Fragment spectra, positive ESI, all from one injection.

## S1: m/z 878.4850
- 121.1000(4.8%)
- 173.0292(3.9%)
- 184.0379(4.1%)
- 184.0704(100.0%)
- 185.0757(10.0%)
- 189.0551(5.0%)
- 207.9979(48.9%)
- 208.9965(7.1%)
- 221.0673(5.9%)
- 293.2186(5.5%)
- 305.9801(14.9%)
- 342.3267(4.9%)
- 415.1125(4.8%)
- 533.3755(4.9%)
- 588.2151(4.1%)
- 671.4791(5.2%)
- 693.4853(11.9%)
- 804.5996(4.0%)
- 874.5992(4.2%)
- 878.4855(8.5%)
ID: Best ion formula, uncertain: C48H74NNaO10P+. This scan alone may not settle the call. Estimated probability 0.54. Retention time: 547 s.

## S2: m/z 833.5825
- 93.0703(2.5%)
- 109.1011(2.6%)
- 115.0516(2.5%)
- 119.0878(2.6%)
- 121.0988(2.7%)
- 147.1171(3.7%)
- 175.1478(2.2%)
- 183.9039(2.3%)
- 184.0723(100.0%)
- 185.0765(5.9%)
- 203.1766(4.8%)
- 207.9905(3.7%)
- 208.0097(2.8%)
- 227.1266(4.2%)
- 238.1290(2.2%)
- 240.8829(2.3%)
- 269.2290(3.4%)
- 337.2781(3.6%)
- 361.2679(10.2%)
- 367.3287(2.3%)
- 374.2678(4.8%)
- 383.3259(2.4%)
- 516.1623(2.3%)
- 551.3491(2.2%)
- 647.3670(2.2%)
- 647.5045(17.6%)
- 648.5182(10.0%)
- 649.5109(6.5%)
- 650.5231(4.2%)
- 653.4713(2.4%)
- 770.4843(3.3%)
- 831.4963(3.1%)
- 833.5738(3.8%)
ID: Best ion formula, uncertain: C47H82N2O8P+. Estimated probability 0.56. Retention time: 602 s.

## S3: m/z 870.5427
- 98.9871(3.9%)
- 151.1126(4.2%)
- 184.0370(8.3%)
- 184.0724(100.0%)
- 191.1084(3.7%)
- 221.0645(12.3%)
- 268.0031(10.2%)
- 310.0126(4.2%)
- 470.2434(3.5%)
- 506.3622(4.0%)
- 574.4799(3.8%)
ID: Best ion formula, uncertain: C46H81NO12P+. Estimated probability 0.59. Retention time: 548 s.

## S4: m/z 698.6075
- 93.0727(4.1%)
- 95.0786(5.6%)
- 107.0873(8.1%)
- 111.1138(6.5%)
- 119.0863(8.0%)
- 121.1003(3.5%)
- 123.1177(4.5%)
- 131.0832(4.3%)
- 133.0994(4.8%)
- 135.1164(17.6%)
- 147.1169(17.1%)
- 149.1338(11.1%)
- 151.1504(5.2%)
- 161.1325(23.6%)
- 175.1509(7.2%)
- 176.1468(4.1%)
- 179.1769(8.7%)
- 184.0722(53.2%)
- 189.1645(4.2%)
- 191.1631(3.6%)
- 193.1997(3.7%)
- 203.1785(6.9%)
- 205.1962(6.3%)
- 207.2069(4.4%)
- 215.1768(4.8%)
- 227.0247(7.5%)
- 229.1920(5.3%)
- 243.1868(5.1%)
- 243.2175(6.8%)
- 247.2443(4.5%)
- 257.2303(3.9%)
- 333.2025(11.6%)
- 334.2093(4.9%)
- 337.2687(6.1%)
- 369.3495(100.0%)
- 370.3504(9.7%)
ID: Small ions: 161.1325 C12H17+, 147.1169 C11H15+, 135.1164 C10H15+, 119.0863 C9H11+. Formula: undetermined. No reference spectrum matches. Retention time: 609 s.

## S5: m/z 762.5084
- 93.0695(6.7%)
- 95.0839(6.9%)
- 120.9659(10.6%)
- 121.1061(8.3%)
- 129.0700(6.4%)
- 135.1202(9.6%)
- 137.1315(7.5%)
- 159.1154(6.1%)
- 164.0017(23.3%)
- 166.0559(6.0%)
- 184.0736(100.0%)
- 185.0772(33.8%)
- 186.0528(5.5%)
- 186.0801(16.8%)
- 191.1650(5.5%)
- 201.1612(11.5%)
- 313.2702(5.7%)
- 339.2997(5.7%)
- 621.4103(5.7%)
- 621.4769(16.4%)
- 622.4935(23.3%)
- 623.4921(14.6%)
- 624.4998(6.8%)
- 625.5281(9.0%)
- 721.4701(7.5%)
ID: Best ion formula, uncertain: C43H73NO8P+. Likely class: Glycerophospholipids. Estimated probability 0.76. Retention time: 517 s.

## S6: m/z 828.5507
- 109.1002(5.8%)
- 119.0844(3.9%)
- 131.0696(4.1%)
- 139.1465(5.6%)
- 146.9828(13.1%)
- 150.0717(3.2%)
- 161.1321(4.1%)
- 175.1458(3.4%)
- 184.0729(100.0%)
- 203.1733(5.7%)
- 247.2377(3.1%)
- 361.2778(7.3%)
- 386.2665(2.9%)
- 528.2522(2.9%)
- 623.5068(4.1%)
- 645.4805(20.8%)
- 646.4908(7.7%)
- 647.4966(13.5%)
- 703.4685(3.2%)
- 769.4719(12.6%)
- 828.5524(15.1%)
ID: Mass differences fit C3H9N to 769.4719. Ion C48H79NO8P+, likely [M+H]+ of C48H78NO8P; structure open. Likely class: Glycerophospholipids. Estimated probability 0.82. Retention time: 600 s.

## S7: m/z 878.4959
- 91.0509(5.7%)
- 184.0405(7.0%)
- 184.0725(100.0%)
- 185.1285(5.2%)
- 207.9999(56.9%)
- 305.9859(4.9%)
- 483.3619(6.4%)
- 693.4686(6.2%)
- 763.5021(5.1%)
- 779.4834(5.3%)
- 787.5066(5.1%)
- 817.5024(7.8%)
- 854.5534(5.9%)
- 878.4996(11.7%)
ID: Best ion formula, uncertain: C48H74NNaO10P+. This scan alone may not settle the call. Estimated probability 0.66. Retention time: 535 s.

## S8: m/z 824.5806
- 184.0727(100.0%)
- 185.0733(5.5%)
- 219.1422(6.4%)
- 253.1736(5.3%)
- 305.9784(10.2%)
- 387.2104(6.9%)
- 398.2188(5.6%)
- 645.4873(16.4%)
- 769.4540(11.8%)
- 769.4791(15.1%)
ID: Ion C46H83NO9P+, likely [M+H]+ of C46H82NO9P; structure open. Likely class: Glycerophospholipids. Estimated probability 0.81. Retention time: 583 s.

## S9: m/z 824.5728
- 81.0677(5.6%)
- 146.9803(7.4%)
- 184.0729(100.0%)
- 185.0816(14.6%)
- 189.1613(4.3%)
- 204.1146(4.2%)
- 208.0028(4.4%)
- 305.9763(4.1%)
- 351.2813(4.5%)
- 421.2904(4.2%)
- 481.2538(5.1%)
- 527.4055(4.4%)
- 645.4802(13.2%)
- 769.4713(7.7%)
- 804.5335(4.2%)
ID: Likely the lipid PC 38:5;O (C46H82NO9P, [M+H]+). Estimated probability 0.78. Retention time: 557 s.

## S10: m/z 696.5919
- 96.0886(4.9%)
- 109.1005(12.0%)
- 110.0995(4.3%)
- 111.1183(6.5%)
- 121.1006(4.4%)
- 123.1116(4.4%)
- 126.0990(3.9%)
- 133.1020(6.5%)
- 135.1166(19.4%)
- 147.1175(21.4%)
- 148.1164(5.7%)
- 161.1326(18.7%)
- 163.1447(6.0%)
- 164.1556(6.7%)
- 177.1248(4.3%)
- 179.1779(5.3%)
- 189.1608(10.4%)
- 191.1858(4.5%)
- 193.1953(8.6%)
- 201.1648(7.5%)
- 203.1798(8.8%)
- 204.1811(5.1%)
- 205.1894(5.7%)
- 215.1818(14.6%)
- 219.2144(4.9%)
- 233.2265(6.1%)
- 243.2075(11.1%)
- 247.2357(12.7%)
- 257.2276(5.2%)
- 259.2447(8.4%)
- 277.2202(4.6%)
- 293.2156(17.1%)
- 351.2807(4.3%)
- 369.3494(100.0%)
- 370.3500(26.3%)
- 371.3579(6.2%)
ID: Likely the lipid CE 18:3;O2 (C45H74O4, [M+NH4]+). Estimated probability 0.76. Retention time: 588 s.

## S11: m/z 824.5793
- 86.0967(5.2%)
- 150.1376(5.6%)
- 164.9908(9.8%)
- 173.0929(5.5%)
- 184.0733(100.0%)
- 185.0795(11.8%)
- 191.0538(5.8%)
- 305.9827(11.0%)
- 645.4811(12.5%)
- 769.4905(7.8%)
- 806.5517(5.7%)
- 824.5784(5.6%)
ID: A weak lead: PC 38:5;O, C46H82NO9P, [M+H]+. Estimated probability 0.68. Retention time: 577 s.

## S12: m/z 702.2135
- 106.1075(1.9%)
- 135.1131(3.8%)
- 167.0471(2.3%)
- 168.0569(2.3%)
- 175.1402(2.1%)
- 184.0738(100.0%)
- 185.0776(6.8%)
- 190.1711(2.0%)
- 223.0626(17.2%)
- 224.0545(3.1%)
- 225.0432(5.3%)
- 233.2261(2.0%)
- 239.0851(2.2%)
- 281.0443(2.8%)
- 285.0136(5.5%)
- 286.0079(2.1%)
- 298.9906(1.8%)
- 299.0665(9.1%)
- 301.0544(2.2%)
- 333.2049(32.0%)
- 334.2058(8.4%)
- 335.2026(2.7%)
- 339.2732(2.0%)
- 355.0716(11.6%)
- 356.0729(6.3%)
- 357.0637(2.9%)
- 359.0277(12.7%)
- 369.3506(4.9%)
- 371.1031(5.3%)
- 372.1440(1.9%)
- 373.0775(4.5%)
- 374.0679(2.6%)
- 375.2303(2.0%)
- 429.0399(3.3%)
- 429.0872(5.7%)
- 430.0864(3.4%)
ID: Reads as siloxane background ion. Estimated probability 0.95. Retention time: 588 s.

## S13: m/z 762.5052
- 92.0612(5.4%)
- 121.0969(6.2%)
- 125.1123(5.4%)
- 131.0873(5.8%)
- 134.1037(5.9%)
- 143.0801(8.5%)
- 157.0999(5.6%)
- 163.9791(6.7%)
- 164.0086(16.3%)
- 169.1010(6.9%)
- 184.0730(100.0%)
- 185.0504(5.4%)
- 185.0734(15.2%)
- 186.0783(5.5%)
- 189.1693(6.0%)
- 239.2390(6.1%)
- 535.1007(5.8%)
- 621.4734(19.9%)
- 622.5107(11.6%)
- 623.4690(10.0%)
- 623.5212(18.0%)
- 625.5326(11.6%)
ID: Best ion formula, uncertain: C43H73NO8P+. Likely class: Glycerophospholipids. Estimated probability 0.73. Retention time: 527 s.

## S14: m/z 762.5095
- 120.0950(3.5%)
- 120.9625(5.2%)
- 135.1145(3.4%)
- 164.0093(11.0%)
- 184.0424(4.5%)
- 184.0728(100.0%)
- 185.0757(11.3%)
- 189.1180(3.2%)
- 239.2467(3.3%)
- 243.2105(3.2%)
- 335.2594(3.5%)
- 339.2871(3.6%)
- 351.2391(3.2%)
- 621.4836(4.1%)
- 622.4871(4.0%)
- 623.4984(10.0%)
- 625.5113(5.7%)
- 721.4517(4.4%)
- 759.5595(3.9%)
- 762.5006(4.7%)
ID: Best ion formula, uncertain: C43H73NO8P+. This scan alone may not settle the call. Estimated probability 0.63. Retention time: 506 s.

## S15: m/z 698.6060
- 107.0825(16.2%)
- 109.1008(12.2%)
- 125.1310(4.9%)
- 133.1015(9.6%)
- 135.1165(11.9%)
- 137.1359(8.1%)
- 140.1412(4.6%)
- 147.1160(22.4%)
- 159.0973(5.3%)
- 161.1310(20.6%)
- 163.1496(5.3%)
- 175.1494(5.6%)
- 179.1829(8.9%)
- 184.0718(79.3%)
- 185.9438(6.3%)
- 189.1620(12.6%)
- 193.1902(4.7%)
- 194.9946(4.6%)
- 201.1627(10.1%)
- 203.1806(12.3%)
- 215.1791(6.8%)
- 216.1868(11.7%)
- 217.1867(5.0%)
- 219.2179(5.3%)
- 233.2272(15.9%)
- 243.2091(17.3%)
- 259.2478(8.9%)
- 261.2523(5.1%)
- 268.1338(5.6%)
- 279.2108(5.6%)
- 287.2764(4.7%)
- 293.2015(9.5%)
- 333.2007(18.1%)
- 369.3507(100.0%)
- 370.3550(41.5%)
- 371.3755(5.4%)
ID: Small ions: 135.1165 C10H15+, 133.1015 C10H13+, 109.1008 C8H13+. Formula: undetermined. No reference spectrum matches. Retention time: 605 s.

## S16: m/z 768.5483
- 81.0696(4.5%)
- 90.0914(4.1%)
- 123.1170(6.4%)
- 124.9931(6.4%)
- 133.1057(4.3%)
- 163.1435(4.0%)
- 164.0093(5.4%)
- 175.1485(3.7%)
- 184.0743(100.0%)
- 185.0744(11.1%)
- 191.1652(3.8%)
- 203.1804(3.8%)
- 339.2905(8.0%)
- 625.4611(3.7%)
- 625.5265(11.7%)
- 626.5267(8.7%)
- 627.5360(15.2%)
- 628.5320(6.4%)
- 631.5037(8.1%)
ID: Best ion formula, uncertain: C43H79NO8P+. Likely class: Glycerophospholipids. Estimated probability 0.80. Retention time: 555 s.

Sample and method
Source: Mus musculus
Acquired on: maXis
Study design: Blood samples from antibiotic-treated mice were profiled by mass spectrometry.
Method: maXis qTOF
Material: blood
Data set: Antibiotic Mice blood 2.11.19
Tags: antibiotics
MassIVE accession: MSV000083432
